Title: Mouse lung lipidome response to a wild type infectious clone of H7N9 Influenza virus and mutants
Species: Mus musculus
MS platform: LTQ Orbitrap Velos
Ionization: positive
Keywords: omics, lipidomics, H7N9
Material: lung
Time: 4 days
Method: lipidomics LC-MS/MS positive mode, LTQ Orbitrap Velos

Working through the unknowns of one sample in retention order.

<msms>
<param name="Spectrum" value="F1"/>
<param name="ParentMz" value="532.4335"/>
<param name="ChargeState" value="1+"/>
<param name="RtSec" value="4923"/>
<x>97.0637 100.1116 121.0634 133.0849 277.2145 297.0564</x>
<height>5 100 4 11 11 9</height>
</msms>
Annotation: Best ion formula, uncertain: C33H58NO4+. A better scan would help confirm this.
Peak assignments: m/z 97.0637 C6H9O+ | m/z 100.1116 C6H14N+ | m/z 121.0634 C8H9O+ | m/z 277.2145 C18H29O2+

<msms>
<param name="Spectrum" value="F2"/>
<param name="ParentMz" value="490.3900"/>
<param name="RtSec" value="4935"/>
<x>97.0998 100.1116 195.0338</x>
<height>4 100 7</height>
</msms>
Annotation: Formula candidates: C27H56NO4S+ 0.31. Fragments with one fitting formula: 100.1116 C6H14N+.

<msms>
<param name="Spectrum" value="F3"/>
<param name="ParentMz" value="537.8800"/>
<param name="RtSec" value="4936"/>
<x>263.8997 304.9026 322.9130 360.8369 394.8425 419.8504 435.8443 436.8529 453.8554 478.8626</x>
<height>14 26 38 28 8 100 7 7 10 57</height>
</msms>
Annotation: Likely inorganic or metal-containing ion.

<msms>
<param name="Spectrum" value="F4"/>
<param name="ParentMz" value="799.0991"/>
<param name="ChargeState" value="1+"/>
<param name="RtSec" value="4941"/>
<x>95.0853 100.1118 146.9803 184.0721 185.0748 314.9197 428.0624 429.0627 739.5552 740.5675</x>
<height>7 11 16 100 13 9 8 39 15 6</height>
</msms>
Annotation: Fragments with one fitting formula: 100.1118 C6H14N+, 95.0853 C7H11+.

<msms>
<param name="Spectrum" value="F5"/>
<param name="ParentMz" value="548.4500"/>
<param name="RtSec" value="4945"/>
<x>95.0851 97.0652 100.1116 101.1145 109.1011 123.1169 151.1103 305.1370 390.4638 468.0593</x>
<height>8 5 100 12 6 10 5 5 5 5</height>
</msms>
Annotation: Formula candidates: C30H62NO7+ 0.40. Fragments with one fitting formula: 123.1169 C9H15+, 109.1011 C8H13+, 100.1116 C6H14N+, 97.0652 C6H9O+, 95.0851 C7H11+.

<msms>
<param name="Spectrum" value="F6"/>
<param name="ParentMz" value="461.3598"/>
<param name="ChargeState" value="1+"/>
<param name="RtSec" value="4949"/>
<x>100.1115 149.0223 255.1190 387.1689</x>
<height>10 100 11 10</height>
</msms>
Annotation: Best ion formula, uncertain: C29H49O4+. This spectrum alone may not be enough to confirm it.
Peak assignments: m/z 149.0223 C8H5O3+

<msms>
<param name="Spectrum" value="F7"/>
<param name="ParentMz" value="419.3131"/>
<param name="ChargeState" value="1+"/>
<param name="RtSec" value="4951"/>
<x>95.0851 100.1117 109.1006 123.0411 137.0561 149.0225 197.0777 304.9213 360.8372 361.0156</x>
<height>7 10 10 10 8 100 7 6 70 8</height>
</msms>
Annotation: Tentatively Diisononyl phthalate, CC(C)CCCCCCOC(=O)c1ccccc1C(=O)OCCCCCCC(C)C or a related isomer (C26H42O4, [M+H]+).
Possible structures for C26H42O4 [M+H]+ (probability): Diisononyl phthalate, CC(C)CCCCCCOC(=O)c1ccccc1C(=O)OCCCCCCC(C)C 50% | other 50%
Peak assignments: m/z 95.0851 C7H11+ | m/z 109.1006 C8H13+ | m/z 149.0225 C8H5O3+

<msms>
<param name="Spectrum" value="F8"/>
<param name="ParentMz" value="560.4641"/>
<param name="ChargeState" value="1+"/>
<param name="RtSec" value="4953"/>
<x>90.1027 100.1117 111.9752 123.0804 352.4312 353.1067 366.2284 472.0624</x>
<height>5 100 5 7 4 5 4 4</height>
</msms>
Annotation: Best ion formula, uncertain: C35H62NO4+.
Peak assignments: m/z 100.1117 C6H14N+ | m/z 123.0804 C8H11O+

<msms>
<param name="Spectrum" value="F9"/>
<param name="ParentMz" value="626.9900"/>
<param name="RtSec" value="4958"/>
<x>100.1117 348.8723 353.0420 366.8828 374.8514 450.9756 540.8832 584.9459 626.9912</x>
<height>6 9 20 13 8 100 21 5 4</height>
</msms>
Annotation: Likely inorganic or metal-containing ion.

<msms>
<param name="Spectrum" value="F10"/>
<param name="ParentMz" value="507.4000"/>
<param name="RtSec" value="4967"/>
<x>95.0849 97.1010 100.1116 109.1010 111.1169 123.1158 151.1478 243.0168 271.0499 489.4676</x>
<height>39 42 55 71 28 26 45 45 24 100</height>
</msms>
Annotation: Fragments with one fitting formula: 151.1478 C11H19+, 123.1158 C9H15+, 111.1169 C8H15+, 109.1010 C8H13+, 100.1116 C6H14N+, 97.1010 C7H13+, 95.0849 C7H11+.

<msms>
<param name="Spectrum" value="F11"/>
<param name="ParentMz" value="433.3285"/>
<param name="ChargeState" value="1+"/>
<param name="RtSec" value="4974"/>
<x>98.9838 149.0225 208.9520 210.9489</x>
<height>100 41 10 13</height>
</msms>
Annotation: Best ion formula, uncertain: C27H45O4+. Some main peaks are unassigned, so the spectrum may be mixed.

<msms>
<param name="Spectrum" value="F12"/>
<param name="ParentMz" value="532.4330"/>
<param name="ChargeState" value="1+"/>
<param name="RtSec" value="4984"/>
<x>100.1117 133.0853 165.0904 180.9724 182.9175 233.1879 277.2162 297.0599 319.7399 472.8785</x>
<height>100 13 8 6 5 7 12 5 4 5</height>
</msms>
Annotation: Best ion formula, uncertain: C33H58NO4+. A better scan would help confirm this.
Peak assignments: m/z 100.1117 C6H14N+ | m/z 165.0904 C10H13O2+ | m/z 233.1879 C16H25O+ | m/z 277.2162 C18H29O2+

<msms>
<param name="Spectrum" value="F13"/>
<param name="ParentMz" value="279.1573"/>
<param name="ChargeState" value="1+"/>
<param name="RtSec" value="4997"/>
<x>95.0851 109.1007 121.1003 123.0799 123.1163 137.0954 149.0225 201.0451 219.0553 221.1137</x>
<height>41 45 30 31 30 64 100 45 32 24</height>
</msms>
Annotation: Likely formula C16H22O4 ([M+H]+, ion C16H23O4+).
Possible structures for C16H22O4 [M+H]+ (probability): Dibutyl phthalate, CCCCOC(=O)c1ccccc1C(=O)OCCCC 30% | Diisobutyl phthalate, CC(C)COC(=O)c1ccccc1C(=O)OCC(C)C 6% | MEHP, CCCCC(CC)COC(=O)c1ccccc1C(=O)O 4% | Octyl hydrogen phthalate, CCCCCCCCOC(=O)c1ccccc1C(=O)O 3% | other 57%
Peak assignments: m/z 95.0851 C7H11+ loss of C9H12O4 | m/z 109.1007 C8H13+ loss of C8H10O4 | m/z 121.1003 C9H13+ loss of C7H10O4 | m/z 123.0799 C8H11O+ loss of C8H12O3 | m/z 123.1163 C9H15+ loss of C7H8O4 | m/z 137.0954 C9H13O+ loss of C7H10O3 | m/z 149.0225 C8H5O3+ loss of C8H18O

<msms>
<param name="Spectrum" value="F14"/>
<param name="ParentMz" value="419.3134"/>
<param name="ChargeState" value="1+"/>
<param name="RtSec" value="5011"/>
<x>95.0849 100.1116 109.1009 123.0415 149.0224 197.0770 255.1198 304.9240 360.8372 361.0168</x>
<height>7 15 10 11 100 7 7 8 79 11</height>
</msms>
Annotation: Tentatively Diisononyl phthalate, CC(C)CCCCCCOC(=O)c1ccccc1C(=O)OCCCCCCC(C)C or a related isomer (C26H42O4, [M+H]+).

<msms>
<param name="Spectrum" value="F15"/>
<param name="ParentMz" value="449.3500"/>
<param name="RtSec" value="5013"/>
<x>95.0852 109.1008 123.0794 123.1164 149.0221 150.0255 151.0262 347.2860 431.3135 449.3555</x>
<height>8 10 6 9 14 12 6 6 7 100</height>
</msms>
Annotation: Fragments with one fitting formula: 123.1164 C9H15+, 109.1008 C8H13+, 95.0852 C7H11+.

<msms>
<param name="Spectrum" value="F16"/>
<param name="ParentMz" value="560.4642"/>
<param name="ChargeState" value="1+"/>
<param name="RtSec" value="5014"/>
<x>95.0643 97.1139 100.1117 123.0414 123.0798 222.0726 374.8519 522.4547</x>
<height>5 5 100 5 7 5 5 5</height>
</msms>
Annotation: Ion formula C35H62NO4+; adduct and structure open. A better scan would help confirm this.
Peak assignments: m/z 100.1117 C6H14N+ | m/z 123.0798 C8H11O+

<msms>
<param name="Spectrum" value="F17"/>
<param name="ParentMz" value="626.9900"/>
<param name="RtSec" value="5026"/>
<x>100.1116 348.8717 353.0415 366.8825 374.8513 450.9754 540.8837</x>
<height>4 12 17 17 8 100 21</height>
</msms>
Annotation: Likely inorganic or metal-containing ion.

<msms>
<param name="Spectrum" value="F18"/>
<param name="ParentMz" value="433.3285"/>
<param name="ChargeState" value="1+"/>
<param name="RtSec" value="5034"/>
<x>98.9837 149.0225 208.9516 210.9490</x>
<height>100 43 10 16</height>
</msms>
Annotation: Best ion formula, uncertain: C27H45O4+. Some main peaks are unassigned, so the spectrum may be mixed.

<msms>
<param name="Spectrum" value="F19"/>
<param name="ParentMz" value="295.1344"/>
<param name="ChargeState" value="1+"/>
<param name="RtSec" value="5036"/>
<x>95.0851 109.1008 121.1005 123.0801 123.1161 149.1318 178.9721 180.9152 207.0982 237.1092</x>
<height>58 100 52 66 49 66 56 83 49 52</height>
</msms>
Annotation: Likely siloxane background ion. A better scan would help confirm this.

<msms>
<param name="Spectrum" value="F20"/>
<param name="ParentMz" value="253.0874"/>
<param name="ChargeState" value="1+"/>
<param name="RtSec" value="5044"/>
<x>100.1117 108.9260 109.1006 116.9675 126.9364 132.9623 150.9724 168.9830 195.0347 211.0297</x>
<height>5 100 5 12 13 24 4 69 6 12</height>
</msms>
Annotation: Fragments with one fitting formula: 109.1006 C8H13+.

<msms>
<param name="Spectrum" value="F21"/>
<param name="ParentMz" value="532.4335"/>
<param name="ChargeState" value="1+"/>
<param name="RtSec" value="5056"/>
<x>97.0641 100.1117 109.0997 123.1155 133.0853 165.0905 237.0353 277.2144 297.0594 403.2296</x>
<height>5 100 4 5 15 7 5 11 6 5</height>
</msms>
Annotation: Formula candidates: C33H58NO4+ 0.75. Assuming C33H58NO4+: fragment formulas: 277.2144 C18H29O2+, 165.0905 C10H13O2+, 123.1155 C9H15+, 109.0997 C8H13+, 100.1117 C6H14N+, 97.0641 C6H9O+.

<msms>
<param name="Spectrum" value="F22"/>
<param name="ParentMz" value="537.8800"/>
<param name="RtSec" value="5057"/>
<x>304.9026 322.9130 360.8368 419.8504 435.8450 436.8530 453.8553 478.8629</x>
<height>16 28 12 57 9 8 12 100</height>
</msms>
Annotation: Likely inorganic or metal-containing ion.

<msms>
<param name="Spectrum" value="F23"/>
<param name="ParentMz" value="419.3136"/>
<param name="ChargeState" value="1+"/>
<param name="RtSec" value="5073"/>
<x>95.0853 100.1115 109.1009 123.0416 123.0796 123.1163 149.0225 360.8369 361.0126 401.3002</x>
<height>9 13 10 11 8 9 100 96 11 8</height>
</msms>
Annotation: Tentatively Diisononyl phthalate, CC(C)CCCCCCOC(=O)c1ccccc1C(=O)OCCCCCCC(C)C or a related isomer (C26H42O4, [M+H]+).

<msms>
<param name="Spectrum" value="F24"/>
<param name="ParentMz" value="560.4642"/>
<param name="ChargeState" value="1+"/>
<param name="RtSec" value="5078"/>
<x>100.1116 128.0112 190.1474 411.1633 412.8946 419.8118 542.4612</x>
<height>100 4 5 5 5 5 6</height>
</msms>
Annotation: Best ion formula, uncertain: C35H62NO4+.
Peak assignments: m/z 100.1116 C6H14N+

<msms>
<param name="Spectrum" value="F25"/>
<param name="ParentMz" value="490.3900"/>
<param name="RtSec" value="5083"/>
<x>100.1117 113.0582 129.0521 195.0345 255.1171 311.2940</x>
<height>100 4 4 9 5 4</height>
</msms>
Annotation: Formula candidates: C27H56NO4S+ 0.33. Fragments with one fitting formula: 100.1117 C6H14N+.

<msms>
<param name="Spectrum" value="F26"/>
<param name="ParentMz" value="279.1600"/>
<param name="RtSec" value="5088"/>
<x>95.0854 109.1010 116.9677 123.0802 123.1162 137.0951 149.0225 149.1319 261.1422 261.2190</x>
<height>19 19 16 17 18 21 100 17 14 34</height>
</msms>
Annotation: Fragments with one fitting formula: 149.1319 C11H17+, 123.1162 C9H15+, 123.0802 C8H11O+, 109.1010 C8H13+, 95.0854 C7H11+.

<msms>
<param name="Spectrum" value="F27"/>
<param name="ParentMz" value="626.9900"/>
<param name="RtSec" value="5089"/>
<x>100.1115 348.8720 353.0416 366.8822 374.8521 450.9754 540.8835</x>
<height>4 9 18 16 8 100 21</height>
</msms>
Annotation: Likely inorganic or metal-containing ion.

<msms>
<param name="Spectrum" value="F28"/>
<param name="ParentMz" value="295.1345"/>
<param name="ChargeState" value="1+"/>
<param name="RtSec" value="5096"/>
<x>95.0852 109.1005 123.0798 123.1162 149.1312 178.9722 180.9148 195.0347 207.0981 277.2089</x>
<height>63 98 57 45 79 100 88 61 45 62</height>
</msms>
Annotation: Fragments with one fitting formula: 149.1312 C11H17+, 123.1162 C9H15+, 109.1005 C8H13+, 95.0852 C7H11+.

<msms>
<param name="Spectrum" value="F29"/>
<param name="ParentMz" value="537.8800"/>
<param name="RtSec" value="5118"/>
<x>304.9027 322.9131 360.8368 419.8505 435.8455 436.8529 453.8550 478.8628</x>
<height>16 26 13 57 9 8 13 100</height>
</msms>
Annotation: Likely inorganic or metal-containing ion.

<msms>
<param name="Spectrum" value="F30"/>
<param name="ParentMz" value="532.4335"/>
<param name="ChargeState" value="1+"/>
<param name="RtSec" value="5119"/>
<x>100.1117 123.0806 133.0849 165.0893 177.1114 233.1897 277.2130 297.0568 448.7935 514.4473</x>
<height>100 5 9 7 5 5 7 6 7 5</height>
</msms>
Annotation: Best ion formula, uncertain: C33H58NO4+. A better scan would help confirm this.
Peak assignments: m/z 100.1117 C6H14N+ | m/z 123.0806 C8H11O+ | m/z 233.1897 C16H25O+

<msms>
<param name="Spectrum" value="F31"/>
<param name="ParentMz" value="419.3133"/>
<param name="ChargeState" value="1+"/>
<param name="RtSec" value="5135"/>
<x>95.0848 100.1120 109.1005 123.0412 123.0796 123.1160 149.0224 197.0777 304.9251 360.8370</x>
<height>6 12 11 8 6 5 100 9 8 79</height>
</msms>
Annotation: Tentatively Diisononyl phthalate, CC(C)CCCCCCOC(=O)c1ccccc1C(=O)OCCCCCCC(C)C or a related isomer (C26H42O4, [M+H]+).
Possible structures for C26H42O4 [M+H]+ (probability): Diisononyl phthalate, CC(C)CCCCCCOC(=O)c1ccccc1C(=O)OCCCCCCC(C)C 50% | other 50%
Peak assignments: m/z 95.0848 C7H11+ | m/z 109.1005 C8H13+ | m/z 123.0796 C8H11O+ | m/z 123.1160 C9H15+ | m/z 149.0224 C8H5O3+

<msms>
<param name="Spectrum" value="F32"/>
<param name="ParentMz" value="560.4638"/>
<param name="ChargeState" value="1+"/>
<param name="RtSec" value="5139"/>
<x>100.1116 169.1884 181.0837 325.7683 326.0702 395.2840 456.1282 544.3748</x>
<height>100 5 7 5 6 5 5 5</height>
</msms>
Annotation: Best ion formula, uncertain: C35H62NO4+.
Peak assignments: m/z 100.1116 C6H14N+

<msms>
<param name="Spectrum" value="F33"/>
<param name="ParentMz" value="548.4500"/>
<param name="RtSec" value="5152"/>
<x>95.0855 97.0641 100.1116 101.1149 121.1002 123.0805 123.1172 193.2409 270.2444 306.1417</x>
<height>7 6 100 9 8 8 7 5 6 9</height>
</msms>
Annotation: Fragments with one fitting formula: 123.0805 C8H11O+, 121.1002 C9H13+, 100.1116 C6H14N+, 95.0855 C7H11+.

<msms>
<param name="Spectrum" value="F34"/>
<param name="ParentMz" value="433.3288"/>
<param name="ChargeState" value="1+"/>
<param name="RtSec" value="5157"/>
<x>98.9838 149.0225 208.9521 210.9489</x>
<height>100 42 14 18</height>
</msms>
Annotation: Best ion formula, uncertain: C27H45O4+. This ion alone may not settle the call. Some main peaks are unassigned, so the spectrum may be mixed.
